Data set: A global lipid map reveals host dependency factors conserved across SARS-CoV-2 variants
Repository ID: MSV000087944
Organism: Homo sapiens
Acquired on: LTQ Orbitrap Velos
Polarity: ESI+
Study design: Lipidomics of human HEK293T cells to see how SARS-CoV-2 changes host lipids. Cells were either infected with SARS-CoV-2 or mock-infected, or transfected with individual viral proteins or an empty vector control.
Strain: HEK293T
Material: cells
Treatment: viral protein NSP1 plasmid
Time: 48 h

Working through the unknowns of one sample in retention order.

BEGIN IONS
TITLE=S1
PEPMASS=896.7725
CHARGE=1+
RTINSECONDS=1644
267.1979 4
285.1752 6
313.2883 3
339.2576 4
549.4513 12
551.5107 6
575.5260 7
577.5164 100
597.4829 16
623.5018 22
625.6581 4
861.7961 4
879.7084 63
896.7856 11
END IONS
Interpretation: The ion is C57H102NO6+.

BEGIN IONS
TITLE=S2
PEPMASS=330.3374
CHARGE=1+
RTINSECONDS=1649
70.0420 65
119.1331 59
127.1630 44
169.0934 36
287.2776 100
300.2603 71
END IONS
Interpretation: Best ion formula, uncertain: C20H44NO2+. Some main peaks are unassigned, so the spectrum may be mixed.

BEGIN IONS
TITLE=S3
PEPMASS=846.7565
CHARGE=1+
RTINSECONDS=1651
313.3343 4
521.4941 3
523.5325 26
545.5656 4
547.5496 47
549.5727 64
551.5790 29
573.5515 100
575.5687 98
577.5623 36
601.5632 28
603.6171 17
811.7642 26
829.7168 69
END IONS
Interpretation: Best ion formula, uncertain: C53H100NO6+.

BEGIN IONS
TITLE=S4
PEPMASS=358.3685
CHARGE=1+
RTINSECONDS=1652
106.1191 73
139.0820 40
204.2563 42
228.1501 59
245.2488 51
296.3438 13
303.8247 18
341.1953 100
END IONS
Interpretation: The ion is C22H48NO2+.

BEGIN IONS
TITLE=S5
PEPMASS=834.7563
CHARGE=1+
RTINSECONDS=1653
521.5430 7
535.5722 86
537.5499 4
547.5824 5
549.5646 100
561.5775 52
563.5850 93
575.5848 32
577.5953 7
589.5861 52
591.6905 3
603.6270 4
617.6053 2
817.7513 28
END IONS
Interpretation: Best ion formula, uncertain: C52H100NO6+. A better scan would help confirm this.

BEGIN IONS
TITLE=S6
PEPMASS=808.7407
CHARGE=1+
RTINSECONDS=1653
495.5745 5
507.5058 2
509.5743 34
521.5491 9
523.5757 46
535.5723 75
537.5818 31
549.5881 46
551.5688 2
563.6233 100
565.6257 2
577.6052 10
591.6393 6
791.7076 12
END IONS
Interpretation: The ion is C50H98NO6+. A better scan would help confirm this.

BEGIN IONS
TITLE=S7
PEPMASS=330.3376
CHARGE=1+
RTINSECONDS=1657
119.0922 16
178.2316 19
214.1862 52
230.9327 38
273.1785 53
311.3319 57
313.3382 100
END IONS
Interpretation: Best ion formula, uncertain: C20H44NO2+. A better scan would help confirm this. Some main peaks are unassigned, so the spectrum may be mixed.

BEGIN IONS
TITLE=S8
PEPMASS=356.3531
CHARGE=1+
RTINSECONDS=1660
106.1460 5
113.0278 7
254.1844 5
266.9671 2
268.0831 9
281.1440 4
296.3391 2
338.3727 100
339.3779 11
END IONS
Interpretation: The ion is C22H46NO2+. Some main peaks are unassigned, so the spectrum may be mixed.

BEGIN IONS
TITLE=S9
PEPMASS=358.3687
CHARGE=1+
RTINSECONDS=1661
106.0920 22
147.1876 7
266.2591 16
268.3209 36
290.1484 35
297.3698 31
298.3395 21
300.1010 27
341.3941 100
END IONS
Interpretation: Best ion formula, uncertain: C22H48NO2+.

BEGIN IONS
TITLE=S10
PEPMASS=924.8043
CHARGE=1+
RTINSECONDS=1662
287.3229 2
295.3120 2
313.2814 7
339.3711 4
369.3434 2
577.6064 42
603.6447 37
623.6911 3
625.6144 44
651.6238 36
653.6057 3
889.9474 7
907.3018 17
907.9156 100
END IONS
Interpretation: Best ion formula, uncertain: C59H106NO6+. Some main peaks are unassigned, so the spectrum may be mixed.

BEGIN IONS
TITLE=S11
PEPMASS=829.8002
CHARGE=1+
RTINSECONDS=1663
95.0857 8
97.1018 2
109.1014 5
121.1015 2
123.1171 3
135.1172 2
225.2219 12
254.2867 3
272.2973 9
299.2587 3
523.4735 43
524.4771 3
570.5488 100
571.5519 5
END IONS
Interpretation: Fragments with one fitting formula: 109.1014 C8H13+, 95.0857 C7H11+. Formula: undetermined. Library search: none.

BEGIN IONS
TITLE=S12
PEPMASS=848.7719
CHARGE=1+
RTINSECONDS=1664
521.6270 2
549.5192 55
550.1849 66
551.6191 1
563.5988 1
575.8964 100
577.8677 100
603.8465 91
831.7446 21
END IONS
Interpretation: Best ion formula, uncertain: C53H102NO6+. A better scan would help confirm this. Some main peaks are unassigned, so the spectrum may be mixed.

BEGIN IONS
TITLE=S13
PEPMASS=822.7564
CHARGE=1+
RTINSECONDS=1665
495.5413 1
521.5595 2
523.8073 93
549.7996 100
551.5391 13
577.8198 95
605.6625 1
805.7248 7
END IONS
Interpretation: Best ion formula, uncertain: C51H100NO6+. A better scan would help confirm this. Some main peaks are unassigned, so the spectrum may be mixed.

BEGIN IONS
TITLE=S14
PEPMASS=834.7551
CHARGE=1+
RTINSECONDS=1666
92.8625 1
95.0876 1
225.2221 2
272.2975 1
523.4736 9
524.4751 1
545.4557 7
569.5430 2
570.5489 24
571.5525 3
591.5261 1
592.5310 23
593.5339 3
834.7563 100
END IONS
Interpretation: Best ion formula, uncertain: C52H100NO6+. A better scan would help confirm this.

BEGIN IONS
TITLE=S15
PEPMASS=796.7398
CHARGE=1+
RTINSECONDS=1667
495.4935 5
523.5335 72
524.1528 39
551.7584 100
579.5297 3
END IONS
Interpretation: Best ion formula, uncertain: C49H98NO6+. A better scan would help confirm this. Some main peaks are unassigned, so the spectrum may be mixed.
